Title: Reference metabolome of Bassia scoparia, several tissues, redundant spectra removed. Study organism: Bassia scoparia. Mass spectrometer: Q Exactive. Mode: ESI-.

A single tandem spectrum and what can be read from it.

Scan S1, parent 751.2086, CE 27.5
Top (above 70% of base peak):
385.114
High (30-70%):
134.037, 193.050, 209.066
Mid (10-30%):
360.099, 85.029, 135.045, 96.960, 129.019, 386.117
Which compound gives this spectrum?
Tentative composition C34H39O19-.
Peaks:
85.029: C4H5O2-
129.019: C5H5O4-
134.037: C8H6O2-•
135.045: C8H7O2-
193.050: C10H9O4-
209.066: C7H13O7-
385.114: C17H21O10-
